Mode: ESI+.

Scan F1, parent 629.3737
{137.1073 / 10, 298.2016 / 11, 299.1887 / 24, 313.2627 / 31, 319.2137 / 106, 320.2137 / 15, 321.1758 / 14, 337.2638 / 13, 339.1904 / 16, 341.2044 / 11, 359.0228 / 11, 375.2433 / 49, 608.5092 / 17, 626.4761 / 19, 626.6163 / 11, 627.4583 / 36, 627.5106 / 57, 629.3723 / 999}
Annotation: Tentative composition C38H55NaO4P+. This ion alone may not settle the call. tR 7.8 min.

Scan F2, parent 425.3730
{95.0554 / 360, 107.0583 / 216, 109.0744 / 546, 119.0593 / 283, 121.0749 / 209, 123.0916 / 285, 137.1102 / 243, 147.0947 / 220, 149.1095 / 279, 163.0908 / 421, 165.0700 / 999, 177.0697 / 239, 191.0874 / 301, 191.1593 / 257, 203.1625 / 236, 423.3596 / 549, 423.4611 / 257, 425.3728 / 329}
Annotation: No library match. Formula: undetermined. Small ions: 123.0916 C7H11N2+. tR 7.4 min.

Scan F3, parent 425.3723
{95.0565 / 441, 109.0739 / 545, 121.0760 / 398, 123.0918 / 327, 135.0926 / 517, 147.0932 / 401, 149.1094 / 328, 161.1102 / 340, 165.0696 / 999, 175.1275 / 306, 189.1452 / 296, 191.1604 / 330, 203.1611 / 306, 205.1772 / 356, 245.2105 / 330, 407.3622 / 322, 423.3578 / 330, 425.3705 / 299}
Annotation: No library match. Formula: undetermined. Small ions: 123.0918 C7H11N2+, 121.0760 C7H9N2+. tR 7.3 min.

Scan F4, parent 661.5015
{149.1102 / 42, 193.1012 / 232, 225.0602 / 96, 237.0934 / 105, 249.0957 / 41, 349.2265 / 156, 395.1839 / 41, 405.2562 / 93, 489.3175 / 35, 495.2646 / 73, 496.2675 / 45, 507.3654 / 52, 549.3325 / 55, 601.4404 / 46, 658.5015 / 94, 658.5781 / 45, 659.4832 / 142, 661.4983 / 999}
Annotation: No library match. Candidate ion formulas, none certain: C35H69N2O9+ 0.10. tR 7.7 min.

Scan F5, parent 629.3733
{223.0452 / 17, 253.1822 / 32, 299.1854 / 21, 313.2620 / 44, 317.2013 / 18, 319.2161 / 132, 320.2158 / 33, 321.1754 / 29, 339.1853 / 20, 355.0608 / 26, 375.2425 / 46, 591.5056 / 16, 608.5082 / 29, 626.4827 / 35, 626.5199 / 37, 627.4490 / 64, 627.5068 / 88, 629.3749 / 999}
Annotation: Tentative composition C38H55NaO4P+. This ion alone may not settle the call. tR 7.8 min.

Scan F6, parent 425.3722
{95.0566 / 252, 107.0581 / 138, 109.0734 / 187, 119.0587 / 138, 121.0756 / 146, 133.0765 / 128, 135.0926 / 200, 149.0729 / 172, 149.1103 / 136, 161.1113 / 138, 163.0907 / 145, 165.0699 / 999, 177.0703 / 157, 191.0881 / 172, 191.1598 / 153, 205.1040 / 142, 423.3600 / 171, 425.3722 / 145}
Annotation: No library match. Formula: undetermined. Small ions: 121.0756 C7H9N2+. tR 7.4 min.

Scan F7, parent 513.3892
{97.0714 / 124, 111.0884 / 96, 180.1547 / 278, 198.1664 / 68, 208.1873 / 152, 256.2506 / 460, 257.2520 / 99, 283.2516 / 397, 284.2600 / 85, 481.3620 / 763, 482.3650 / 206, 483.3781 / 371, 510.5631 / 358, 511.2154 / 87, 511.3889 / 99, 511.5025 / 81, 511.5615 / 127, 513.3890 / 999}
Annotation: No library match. Formula: undetermined. Mass differences fit CH2O to 483.3781, CH4O to 481.3620. tR 7.7 min.

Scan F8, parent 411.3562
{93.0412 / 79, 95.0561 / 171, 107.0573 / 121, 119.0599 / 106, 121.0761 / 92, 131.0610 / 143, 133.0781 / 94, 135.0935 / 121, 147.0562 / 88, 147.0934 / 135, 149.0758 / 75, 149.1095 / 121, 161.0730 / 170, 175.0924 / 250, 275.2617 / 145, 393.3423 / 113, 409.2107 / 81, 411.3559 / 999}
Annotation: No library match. Formula: undetermined. Small ions: 121.0761 C7H9N2+, 119.0599 C7H7N2+. tR 7.9 min.

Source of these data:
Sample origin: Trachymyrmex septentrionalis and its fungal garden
Mass spectrometer: impact HD
Sample metadata: material: fungus garden; latitude and longitude as deposited: 34.61 N, 78.62 W; extract: dichloromethane:methanol 2:1
Title: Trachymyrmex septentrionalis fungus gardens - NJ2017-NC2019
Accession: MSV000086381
